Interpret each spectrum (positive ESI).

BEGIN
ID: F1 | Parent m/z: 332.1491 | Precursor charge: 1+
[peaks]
[58.0659,17] C3H8N+
[91.0548,49] C7H7+
[230.0464,5] C12H8NO4+ (loss of C6H14O)
[239.0520,8]
[240.2687,45]
[262.0682,3]
[270.0761,28] C15H12NO4+ (loss of C3H10O)
[285.0996,58] C16H15NO4+•
[285.8532,24]
[300.1231,100] C17H18NO4+ (loss of CH4O)
[303.8627,3]
[308.8693,24]
[332.1492,46] C18H22NO5+ precursor
END
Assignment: Tentative composition C18H22NO5+. It comes off at 746 s.

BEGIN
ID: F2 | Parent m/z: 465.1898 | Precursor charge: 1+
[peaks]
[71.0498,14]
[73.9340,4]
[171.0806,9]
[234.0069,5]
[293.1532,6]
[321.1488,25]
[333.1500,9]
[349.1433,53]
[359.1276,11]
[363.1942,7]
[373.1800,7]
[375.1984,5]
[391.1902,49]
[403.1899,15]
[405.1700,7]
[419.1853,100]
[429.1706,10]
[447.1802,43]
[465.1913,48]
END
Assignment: Precursor loses H2O to 447.1802, 2 H2O to 429.1706, CH2O2 to 419.1853, C2H2O3 to 391.1902. Ranked ion formulas (unconfirmed): C19H33N2O9S+, score 0.58; C21H30N4O6P+, score 0.08. If right, neutral C19H32N2O9S, [M+H]+. Assuming C19H33N2O9S+: fragment formulas: 447.1802 C19H31N2O8S+, 429.1706 C19H29N2O7S+, 419.1853 C18H31N2O7S+, 405.1700 C17H29N2O7S+, 403.1899 C18H31N2O6S+, 391.1902 C17H31N2O6S+, 373.1800 C17H29N2O5S+, 363.1942 C19H27N2O5+, 359.1276 C15H23N2O6S+, 349.1433 C14H25N2O6S+, 333.1500 C14H25N2O5S+, 321.1488 C13H25N2O5S+, 293.1532 C12H25N2O4S+, 171.0806 C12H11O+, 71.0498 C4H7O+. It comes off at 748 s.

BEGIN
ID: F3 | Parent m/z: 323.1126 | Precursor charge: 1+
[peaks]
[53.9755,4]
[175.0762,6] C11H11O2+ (loss of C5H8O5)
[203.0701,49]
[217.0495,31] C12H9O4+ (loss of C4H10O3)
[231.0653,27] C13H11O4+ (loss of C3H8O3)
[235.0602,69] C12H11O5+ (loss of C4H8O2)
[235.0971,7] C13H15O4+ (loss of C3H4O3)
[236.1042,10]
[241.0498,72] C14H9O4+ (loss of C2H10O3)
[249.0758,34] C13H13O5+ (loss of C3H6O2)
[259.0593,6]
[263.0918,14] C14H15O5+ (loss of C2H4O2)
[273.0756,100]
[276.8584,6]
[291.0867,31] C15H15O6+ (loss of CH4O)
[295.1168,6]
[296.3276,5]
[299.9081,10]
[323.1125,69] C16H19O7+ precursor
END
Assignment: Tentative composition C16H19O7+. It comes off at 753 s.

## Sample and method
Organism or sample type: Gossypium
MS platform: Q Exactive
Preparation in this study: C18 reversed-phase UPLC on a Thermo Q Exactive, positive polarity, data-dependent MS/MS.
Sample metadata: material: cotton leaves; method: C18 reversed phase UPLC, positive mode, Q Exactive
Study: Massive Cotton pos gutcontent faeces
Accession: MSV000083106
